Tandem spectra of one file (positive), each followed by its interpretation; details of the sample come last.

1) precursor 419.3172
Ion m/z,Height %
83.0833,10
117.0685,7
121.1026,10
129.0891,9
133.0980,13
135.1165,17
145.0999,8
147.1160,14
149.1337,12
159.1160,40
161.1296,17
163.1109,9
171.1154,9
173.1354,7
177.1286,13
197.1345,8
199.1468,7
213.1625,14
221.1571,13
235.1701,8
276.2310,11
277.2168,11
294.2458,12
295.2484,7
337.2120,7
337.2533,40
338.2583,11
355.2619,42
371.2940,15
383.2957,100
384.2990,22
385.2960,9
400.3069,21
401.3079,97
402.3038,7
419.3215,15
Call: Likely formula C26H42O4 ([M+H]+, ion C26H43O4+). Likely class: Steroids and steroid derivatives. (p = 0.88). Eluted at 6.5 min.
Annotated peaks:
- 383.2957 C26H39O2+
- 371.2940 C25H39O2+
- 355.2619 C24H35O2+
- 337.2533 C24H33O+
- 277.2168 C18H29O2+
- 235.1701 C15H23O2+
- 213.1625 C16H21+
- 199.1468 C15H19+
- 163.1109 C11H15O+
- 159.1160 C12H15+
- 147.1160 C11H15+
- 135.1165 C10H15+

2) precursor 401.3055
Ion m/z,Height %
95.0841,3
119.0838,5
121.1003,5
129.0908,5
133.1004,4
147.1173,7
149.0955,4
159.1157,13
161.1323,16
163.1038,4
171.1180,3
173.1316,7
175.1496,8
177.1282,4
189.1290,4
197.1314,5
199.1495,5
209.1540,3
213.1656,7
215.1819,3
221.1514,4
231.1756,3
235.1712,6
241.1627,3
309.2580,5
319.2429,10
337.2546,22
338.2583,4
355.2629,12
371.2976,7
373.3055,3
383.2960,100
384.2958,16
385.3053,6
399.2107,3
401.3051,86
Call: Tentatively CCOC(=O)CCC(C)C1CCC2C3C(O)C(O)C4CC(O)CCC4(C)C3CCC12C or a related isomer (C26H44O5, [M+H-2H2O]+). (p = 0.51). Eluted at 6.6 min.
Annotated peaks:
- 401.3051 C26H41O3+ (precursor)
- 383.2960 C26H39O2+
- 355.2629 C24H35O2+
- 319.2429 C24H31+
- 309.2580 C23H33+
- 197.1314 C15H17+
- 177.1282 C12H17O+
- 173.1316 C13H17+
- 161.1323 C12H17+
- 159.1157 C12H15+
- 147.1173 C11H15+
- 129.0908 C7H13O2+
- 121.1003 C9H13+
Structure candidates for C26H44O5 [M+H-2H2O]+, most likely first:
- CCOC(=O)CCC(C)C1CCC2C3C(O)C(O)C4CC(O)CCC4(C)C3CCC12C (40%)
- not listed (60%)

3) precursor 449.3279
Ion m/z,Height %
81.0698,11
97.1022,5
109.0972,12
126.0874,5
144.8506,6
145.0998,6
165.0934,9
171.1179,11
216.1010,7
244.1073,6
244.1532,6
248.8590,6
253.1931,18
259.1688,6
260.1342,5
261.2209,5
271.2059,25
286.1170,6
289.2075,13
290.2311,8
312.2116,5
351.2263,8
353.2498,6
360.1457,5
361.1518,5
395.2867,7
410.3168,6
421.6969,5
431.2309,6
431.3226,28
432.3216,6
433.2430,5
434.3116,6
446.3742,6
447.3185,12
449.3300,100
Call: Low-mass fragments fit 81.0698 C6H9+. No confident formula. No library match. Eluted at 6.4 min.

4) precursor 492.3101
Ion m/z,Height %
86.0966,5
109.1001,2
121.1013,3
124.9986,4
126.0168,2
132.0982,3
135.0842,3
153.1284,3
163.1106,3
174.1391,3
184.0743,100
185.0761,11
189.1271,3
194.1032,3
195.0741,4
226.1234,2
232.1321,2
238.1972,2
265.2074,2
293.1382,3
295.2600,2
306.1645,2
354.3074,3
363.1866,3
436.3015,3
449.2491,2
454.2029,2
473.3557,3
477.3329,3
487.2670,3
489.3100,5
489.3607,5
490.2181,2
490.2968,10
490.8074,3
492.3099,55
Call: The ion is C24H47NO7P+. Eluted at 6.4 min.

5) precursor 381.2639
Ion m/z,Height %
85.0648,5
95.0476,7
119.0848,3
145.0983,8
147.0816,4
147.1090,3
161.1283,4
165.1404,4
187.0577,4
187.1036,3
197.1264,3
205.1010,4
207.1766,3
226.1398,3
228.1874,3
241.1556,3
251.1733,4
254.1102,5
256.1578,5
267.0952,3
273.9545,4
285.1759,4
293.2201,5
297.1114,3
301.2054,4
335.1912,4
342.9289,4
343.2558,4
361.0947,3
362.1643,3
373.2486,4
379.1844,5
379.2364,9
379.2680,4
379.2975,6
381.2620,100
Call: Ion formula probably C22H37O5+. A better scan would help confirm this. Eluted at 6.3 min.

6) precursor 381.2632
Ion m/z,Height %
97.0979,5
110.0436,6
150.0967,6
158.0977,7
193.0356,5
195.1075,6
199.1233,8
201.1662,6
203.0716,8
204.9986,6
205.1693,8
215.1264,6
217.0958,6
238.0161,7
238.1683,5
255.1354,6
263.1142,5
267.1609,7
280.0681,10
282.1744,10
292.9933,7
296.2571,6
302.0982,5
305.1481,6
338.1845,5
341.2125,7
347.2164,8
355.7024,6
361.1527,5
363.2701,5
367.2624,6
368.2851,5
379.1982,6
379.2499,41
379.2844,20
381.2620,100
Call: Ion formula probably C22H37O5+. A better scan would help confirm this. Eluted at 6.4 min.

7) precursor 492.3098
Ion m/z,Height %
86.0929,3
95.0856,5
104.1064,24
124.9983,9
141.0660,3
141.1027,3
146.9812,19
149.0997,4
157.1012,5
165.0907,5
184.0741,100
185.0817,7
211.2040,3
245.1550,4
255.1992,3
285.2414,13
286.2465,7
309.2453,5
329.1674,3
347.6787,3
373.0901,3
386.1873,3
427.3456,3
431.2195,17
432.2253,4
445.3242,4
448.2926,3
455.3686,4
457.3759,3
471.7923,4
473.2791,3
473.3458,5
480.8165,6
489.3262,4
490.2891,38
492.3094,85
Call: Probably LPC 16:2, C24H46NO7P, as [M+H]+. (p = 0.78). Eluted at 6.5 min.
Annotated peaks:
- 492.3094 C24H47NO7P+ (precursor)
- 285.2414 C17H33O3+
- 185.0817 C9H13O4+
- 184.0741 C5H15NO4P+
- 165.0907 C10H13O2+
- 157.1012 C12H13+
- 104.1064 C5H14NO+
- 95.0856 C7H11+

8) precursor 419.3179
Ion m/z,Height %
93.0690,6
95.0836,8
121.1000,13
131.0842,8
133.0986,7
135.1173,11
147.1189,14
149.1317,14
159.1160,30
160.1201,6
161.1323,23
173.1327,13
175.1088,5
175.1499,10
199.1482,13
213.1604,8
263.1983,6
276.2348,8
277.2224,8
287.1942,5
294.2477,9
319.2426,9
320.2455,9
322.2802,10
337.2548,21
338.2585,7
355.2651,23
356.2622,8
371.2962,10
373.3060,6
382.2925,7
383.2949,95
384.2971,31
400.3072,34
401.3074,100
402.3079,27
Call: The ion is C26H43O4+. A better scan would help confirm this. Eluted at 6.6 min.

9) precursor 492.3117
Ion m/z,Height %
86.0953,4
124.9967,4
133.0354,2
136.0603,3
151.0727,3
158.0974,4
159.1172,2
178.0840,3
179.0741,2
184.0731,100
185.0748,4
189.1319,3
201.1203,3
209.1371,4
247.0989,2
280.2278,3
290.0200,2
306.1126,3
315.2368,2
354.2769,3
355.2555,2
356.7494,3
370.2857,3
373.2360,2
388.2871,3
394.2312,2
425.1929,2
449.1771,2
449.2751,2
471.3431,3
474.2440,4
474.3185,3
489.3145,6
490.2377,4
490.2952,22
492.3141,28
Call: Tentatively the lipid LPC 16:2 (C24H46NO7P, [M+H]+). A better scan would help confirm this. (p = 0.60). Eluted at 6.4 min.
Annotated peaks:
- 184.0731 C5H15NO4P+

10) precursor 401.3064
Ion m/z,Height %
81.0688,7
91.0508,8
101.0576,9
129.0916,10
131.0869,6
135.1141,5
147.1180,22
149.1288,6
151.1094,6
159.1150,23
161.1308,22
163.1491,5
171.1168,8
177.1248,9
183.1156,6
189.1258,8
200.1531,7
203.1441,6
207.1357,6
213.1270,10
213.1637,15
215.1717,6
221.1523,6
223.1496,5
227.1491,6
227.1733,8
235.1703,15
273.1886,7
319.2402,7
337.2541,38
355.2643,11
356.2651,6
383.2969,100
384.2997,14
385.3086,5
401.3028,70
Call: The ion is C26H41O3+. A better scan would help confirm this. Eluted at 6.5 min.

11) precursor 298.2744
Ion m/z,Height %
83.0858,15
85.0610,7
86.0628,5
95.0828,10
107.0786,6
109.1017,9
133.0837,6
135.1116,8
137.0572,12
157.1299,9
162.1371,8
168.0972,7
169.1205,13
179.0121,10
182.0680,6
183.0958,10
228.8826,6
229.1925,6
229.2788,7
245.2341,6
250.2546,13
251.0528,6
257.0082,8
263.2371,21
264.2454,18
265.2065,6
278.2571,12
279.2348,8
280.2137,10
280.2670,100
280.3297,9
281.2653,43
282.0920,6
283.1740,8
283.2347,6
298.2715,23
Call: The ion is C18H36NO2+. Eluted at 6.3 min.

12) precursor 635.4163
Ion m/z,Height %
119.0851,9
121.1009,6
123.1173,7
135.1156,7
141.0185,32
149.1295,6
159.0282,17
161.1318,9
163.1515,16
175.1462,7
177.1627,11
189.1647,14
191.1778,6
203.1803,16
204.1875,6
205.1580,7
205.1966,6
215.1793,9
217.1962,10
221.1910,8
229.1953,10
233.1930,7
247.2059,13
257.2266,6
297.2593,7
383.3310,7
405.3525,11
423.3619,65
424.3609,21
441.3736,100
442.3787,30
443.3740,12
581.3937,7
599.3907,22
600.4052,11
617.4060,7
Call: The ion is C36H59O9+. A better scan would help confirm this. (p = 0.97). Eluted at 6.5 min.
Annotated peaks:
- 617.4060 C36H57O8+
- 599.3907 C36H55O7+
- 443.3740 C26H51O5+
- 441.3736 C30H49O2+
- 423.3619 C30H47O+
- 405.3525 C30H45+
- 383.3310 C27H43O+
- 257.2266 C19H29+
- 247.2059 C17H27O+
- 229.1953 C17H25+
- 221.1910 C15H25O+
- 215.1793 C16H23+
- 205.1580 C14H21O+
- 203.1803 C15H23+
- 177.1627 C13H21+
- 161.1318 C12H17+
- 159.0282 C6H7O5+
- 141.0185 C6H5O4+
- 123.1173 C9H15+
- 121.1009 C9H13+
- 119.0851 C9H11+

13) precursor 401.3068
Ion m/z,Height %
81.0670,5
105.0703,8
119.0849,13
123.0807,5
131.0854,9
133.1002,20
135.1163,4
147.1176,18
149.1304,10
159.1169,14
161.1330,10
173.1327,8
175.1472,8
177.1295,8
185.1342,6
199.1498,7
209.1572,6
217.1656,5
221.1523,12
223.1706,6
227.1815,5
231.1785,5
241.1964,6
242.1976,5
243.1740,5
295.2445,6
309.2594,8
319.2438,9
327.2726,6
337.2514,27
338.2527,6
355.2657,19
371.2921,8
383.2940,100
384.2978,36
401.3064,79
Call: Tentatively CCOC(=O)CCC(C)C1CCC2C3C(O)C(O)C4CC(O)CCC4(C)C3CCC12C or a related isomer (C26H44O5, [M+H-2H2O]+). Likely class: Steroids and steroid derivatives. (p = 0.51). Eluted at 6.6 min.
Annotated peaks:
- 401.3064 C26H41O3+ (precursor)
- 383.2940 C26H39O2+
- 371.2921 C25H39O2+
- 337.2514 C24H33O+
- 243.1740 C17H23O+
- 221.1523 C14H21O2+
- 175.1472 C13H19+
- 173.1327 C13H17+
- 161.1330 C12H17+
- 159.1169 C12H15+
- 147.1176 C11H15+
- 135.1163 C10H15+
- 133.1002 C10H13+
- 131.0854 C10H11+
- 123.0807 C8H11O+
- 119.0849 C9H11+
- 105.0703 C8H9+
Structure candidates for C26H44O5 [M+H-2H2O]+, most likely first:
- CCOC(=O)CCC(C)C1CCC2C3C(O)C(O)C4CC(O)CCC4(C)C3CCC12C (40%)
- not listed (60%)

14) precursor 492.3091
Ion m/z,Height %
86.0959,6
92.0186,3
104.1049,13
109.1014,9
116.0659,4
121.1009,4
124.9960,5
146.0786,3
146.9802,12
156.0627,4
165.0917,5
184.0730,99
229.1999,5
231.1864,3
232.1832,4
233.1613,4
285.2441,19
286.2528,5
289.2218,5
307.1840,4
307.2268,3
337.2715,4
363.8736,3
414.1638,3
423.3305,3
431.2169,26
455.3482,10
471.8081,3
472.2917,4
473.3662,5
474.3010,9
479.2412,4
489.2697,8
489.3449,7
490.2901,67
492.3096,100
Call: Probably LPC 16:2, C24H46NO7P, as [M+H]+. Eluted at 6.5 min.

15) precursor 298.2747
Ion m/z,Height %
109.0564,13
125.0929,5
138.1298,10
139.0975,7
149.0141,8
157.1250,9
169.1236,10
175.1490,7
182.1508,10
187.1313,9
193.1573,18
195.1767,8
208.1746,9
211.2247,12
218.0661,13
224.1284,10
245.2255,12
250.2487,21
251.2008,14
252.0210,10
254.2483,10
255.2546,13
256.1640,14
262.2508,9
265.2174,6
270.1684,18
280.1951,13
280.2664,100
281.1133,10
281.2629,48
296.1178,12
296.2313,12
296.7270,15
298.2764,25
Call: The ion is C18H36NO2+. Some main peaks are unassigned, so the spectrum may be mixed. Eluted at 6.4 min.

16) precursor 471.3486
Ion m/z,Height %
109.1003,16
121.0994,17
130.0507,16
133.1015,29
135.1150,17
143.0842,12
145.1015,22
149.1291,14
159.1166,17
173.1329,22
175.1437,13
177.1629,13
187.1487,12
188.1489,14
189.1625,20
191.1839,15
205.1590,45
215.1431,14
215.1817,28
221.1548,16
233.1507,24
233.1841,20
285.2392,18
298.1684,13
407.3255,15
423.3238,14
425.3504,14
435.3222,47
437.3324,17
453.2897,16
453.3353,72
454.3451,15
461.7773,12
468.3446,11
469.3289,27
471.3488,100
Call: The ion is C30H47O4+. Eluted at 6.3 min.

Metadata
Sample origin: Mus musculus
Acquired on: maXis
Study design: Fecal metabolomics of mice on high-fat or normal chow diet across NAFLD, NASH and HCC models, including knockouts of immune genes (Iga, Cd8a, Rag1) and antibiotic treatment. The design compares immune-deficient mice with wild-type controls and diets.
Run details: method: reverse phase C18, ESI positive, maXis Impact HD; genotype: Iga knockout; material: feces; treatment: normal chow diet; strain: C57Bl/6; health: no IgA; antibiotics: none; extract: ethanol-water (9:1); time: 11 months
Data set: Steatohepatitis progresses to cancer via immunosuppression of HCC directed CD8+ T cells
